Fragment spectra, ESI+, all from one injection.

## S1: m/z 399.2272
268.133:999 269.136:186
Ion C23H31N2O4+, likely [M+H]+ of C23H30N2O4; structure open. A better scan would help confirm this. Confidence 0.87.

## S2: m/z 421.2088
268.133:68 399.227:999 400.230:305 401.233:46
Tentative composition C23H30N2NaO4+. Some main peaks are unassigned, so the spectrum may be mixed.

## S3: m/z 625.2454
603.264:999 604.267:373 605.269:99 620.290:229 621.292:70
The ion is C28H42NaO14+. A better scan would help confirm this. Some main peaks are unassigned, so the spectrum may be mixed.

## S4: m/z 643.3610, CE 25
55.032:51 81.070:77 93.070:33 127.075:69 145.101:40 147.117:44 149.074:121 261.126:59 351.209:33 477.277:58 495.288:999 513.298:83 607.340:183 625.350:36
Precursor loses 2 H2O to 607.340. Low-mass fragments fit 127.075 C7H11O2+, 81.070 C6H9+.

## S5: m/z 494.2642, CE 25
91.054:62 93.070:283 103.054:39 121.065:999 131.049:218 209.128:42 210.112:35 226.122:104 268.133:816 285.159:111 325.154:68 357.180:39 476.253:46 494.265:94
Fragment formulas: 285.159 C17H21N2O2+, 268.133 C17H18NO2+, 226.122 C15H16NO+, 131.049 C9H7O+, 121.065 C8H9O+, 93.070 C7H9+. Ion C28H36N3O5+, likely [M+H]+ of C28H35N3O5; structure open. Confidence 0.78.
Structure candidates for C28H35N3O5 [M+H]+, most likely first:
  Serratamid, CC=CC=CC=CC(=O)NC(CC(=O)NC(C(=O)C1(C)CC(=O)NC1=O)C(C)CC)c1ccccc1 38%
  not listed 62%

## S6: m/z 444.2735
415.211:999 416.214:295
The ion is C26H38NO5+. Another ion of the same compound would help confirm this. Some main peaks are unassigned, so the spectrum may be mixed.

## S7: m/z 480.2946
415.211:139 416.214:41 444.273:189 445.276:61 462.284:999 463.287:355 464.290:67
Tentative composition C26H42NO7+.

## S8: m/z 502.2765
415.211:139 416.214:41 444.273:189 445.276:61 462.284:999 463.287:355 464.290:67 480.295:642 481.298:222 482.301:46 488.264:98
Fragment formulas: 488.264 C25H39NNaO7+, 415.211 C24H31O6+. Tentative composition C26H41NNaO7+. Confidence 0.55.

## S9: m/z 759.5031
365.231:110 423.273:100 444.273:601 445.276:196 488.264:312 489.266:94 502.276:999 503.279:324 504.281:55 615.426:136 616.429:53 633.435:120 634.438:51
Tentative composition C44H71O10+. Another ion of the same compound would help confirm this.

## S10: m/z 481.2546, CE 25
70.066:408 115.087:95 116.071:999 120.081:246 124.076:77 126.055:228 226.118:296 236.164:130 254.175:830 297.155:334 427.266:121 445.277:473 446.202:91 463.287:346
Low-mass fragments fit 126.055 C6H8NO2+, 124.076 C7H10NO+, 120.081 C8H10N+, 116.071 C5H10NO2+, 115.087 C5H11N2O+.

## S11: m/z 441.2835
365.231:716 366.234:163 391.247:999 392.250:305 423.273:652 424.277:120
The ion is C24H41O7+. A better scan would help confirm this.

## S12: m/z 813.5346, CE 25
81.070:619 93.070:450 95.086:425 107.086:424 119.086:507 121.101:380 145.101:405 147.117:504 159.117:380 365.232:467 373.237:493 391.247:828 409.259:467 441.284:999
Low-mass fragments fit 147.117 C11H15+, 119.086 C9H11+, 95.086 C7H11+, 93.070 C7H9+, 81.070 C6H9+.

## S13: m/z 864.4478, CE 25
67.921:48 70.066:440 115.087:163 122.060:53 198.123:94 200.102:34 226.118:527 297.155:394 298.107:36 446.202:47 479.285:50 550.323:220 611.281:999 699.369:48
Low-mass fragments fit 122.060 C7H8NO+, 115.087 C5H11N2O+.

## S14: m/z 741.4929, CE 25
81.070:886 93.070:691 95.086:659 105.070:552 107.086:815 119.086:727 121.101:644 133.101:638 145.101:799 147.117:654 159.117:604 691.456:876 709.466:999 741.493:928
Main product ions: 709.466 C43H65O8+, 691.456 C43H63O7+, 107.086 C8H11+, 81.070 C6H9+. Tentative composition C44H69O9+. Confidence 0.65.

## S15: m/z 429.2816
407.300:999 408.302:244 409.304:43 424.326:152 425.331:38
The ion is C21H42NaO7+. Another ion of the same compound would help confirm this. Some main peaks are unassigned, so the spectrum may be mixed.

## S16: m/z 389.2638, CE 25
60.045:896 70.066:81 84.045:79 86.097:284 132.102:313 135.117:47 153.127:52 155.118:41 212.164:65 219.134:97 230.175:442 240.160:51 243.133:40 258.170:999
Peaks explained: 258.170 C13H24NO4+, 230.175 C12H24NO3+, 219.134 C9H19N2O4+, 132.102 C6H14NO2+, 86.097 C5H12N+, 60.045 C2H6NO+. Tentative composition C19H37N2O6+. Confidence 0.80.

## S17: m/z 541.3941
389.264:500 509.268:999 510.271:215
The ion is C27H57O10+. A better scan would help confirm this. Some main peaks are unassigned, so the spectrum may be mixed.

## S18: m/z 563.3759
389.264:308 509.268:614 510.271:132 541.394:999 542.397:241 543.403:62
The ion is C27H56NaO10+. Another ion of the same compound would help confirm this. Some main peaks are unassigned, so the spectrum may be mixed.

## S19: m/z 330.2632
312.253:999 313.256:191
Ion C18H36NO4+, likely [M+H]+ of C18H35NO4; structure open. Confidence 0.77.

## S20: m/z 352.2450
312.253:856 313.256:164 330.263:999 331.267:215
The ion is C18H35NNaO4+. Another ion of the same compound would help confirm this. Some main peaks are unassigned, so the spectrum may be mixed.

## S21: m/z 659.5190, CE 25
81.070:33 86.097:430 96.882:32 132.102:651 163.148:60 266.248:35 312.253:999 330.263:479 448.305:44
Tentative formulas, best first: C36H71N2O8+ 0.54. Assuming C36H71N2O8+: fragments: 330.263 C18H36NO4+, 312.253 C18H34NO3+, 132.102 C6H14NO2+.

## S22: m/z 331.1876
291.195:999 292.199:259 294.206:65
Tentative composition C18H28NaO4+. Confidence 0.52.

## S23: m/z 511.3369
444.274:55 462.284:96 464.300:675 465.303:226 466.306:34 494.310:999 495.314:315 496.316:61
Fragment formulas: 494.310 C27H44NO7+, 464.300 C26H42NO6+, 462.284 C26H40NO6+, 444.274 C26H38NO5+. Tentative composition C27H47N2O7+. Confidence 0.65.

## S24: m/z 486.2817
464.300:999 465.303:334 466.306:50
The ion is C26H41NNaO6+. Another ion of the same compound would help confirm this. Some main peaks are unassigned, so the spectrum may be mixed.

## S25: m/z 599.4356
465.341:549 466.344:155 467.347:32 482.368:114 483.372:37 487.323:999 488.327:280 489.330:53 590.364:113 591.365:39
The ion is C30H63O11+. A better scan would help confirm this. Some main peaks are unassigned, so the spectrum may be mixed.

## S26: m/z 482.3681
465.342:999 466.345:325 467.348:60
The ion is C24H52NO8+. Another ion of the same compound would help confirm this. Confidence 0.96.

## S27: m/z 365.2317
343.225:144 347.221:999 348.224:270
The ion is C21H33O5+. A better scan would help confirm this. Confidence 0.98.

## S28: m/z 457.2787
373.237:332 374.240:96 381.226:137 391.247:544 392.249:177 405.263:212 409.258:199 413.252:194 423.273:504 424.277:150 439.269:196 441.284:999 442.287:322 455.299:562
Peaks explained: 439.269 C24H39O7+, 409.258 C23H37O6+, 391.247 C23H35O5+, 381.226 C21H33O6+, 373.237 C23H33O4+. Tentative composition C24H41O8+.

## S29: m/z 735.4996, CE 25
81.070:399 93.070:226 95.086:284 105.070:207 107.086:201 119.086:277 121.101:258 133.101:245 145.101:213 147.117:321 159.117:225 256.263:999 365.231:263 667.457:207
Low-mass fragments fit 147.117 C11H15+, 121.101 C9H13+, 119.086 C9H11+, 95.086 C7H11+, 81.070 C6H9+.
